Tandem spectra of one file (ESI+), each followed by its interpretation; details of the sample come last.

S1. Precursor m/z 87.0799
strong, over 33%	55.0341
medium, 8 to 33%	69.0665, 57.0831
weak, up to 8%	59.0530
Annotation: Tentative composition C5H11O+. This scan alone may not settle the call. Some main peaks are unassigned, so the spectrum may be mixed. RT = 816 s

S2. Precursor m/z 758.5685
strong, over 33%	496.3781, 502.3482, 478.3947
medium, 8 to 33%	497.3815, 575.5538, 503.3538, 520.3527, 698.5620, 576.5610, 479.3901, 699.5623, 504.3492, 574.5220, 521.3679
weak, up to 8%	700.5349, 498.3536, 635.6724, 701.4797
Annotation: A weak lead: PC 34:2, C42H80NO8P, [M+H]+. This scan alone may not settle the call. RT = 816 s.
Assigned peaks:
  m/z 575.5538 C35H76O3P+
  m/z 574.5220 C37H68NO3+
  m/z 502.3482 C23H53NO8P+
  m/z 498.3536 C24H53NO7P+
  m/z 496.3781 C25H55NO6P+

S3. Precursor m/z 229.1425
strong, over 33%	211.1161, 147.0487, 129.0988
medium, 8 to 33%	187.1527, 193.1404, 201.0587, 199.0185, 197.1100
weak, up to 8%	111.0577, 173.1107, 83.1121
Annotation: Tentative composition C12H21O4+. This scan alone may not settle the call. Some main peaks are unassigned, so the spectrum may be mixed. RT = 817 s

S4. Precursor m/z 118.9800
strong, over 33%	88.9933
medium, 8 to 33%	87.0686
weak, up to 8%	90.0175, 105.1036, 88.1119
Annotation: Reads as inorganic or metal-containing ion. This scan alone may not settle the call. RT = 817 s

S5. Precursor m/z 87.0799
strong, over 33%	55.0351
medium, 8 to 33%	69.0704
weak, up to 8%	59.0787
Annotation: Tentative composition C5H11O+. Some main peaks are unassigned, so the spectrum may be mixed. RT = 818 s

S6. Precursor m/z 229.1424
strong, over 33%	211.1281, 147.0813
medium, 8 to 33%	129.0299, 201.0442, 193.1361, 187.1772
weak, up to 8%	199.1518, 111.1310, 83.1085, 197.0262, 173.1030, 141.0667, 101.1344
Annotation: Tentative composition C12H21O4+. This scan alone may not settle the call. RT = 818 s

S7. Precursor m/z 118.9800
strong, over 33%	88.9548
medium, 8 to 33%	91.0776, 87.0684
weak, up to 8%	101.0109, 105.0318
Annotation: Reads as inorganic or metal-containing ion. This scan alone may not settle the call. RT = 818 s

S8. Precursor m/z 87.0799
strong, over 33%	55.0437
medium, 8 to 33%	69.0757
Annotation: Composition C5H11O+; not identified further. This scan alone may not settle the call. Some main peaks are unassigned, so the spectrum may be mixed. RT = 819 s

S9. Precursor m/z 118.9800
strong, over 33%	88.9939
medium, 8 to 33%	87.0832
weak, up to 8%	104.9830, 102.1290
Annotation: Reads as inorganic or metal-containing ion. This scan alone may not settle the call. RT = 819 s

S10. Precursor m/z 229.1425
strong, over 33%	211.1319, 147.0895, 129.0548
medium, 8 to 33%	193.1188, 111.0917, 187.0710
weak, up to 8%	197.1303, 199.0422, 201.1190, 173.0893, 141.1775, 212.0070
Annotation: Tentative composition C12H21O4+. This scan alone may not settle the call. RT = 820 s.
Assigned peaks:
  m/z 211.1319 C12H19O3+ loss of H2O
  m/z 129.0548 C6H9O3+

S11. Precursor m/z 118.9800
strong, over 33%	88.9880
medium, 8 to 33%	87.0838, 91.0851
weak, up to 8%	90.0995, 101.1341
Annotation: Reads as inorganic or metal-containing ion. This scan alone may not settle the call. RT = 820 s

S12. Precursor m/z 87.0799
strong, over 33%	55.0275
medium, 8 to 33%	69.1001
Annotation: Tentative composition C5H11O+. This scan alone may not settle the call. Some main peaks are unassigned, so the spectrum may be mixed. RT = 821 s

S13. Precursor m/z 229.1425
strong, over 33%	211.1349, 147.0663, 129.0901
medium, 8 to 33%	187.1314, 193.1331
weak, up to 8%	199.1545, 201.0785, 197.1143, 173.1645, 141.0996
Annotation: Tentative composition C12H21O4+. This scan alone may not settle the call. RT = 821 s.
Assigned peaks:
  m/z 211.1349 C12H19O3+ loss of H2O
  m/z 187.1314 C10H19O3+ loss of C2H2O
  m/z 147.0663 C6H11O4+ loss of C6H10
  m/z 129.0901 C7H13O2+

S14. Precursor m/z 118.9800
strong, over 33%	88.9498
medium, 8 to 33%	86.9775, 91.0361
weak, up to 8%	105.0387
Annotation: Reads as inorganic or metal-containing ion. This scan alone may not settle the call. RT = 821 s

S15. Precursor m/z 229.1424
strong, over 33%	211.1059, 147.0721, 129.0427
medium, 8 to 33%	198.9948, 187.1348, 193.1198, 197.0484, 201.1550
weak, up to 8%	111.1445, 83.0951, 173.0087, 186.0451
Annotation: Tentative composition C12H21O4+. This scan alone may not settle the call. Some main peaks are unassigned, so the spectrum may be mixed. RT = 822 s

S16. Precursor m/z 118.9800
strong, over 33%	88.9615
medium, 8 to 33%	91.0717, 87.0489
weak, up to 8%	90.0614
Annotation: Reads as inorganic or metal-containing ion. This scan alone may not settle the call. RT = 822 s

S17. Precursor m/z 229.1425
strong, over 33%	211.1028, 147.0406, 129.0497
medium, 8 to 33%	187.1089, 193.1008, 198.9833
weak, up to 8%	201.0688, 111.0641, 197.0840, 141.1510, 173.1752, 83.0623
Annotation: Tentative composition C12H21O4+. This scan alone may not settle the call. Some main peaks are unassigned, so the spectrum may be mixed. RT = 823 s

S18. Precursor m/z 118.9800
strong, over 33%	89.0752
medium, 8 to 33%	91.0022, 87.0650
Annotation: Reads as inorganic or metal-containing ion. This scan alone may not settle the call. RT = 823 s

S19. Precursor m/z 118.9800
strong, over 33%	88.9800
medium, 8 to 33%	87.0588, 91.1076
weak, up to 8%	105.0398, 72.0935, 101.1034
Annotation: Reads as inorganic or metal-containing ion. This scan alone may not settle the call. RT = 824 s

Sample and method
Organism or sample type: Homo sapiens
Instrument: LTQ Orbitrap Velos (Thermo Scientific)
Study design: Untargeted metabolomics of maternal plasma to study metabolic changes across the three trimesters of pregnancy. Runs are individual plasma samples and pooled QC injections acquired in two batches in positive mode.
Material: maternal plasma
Study: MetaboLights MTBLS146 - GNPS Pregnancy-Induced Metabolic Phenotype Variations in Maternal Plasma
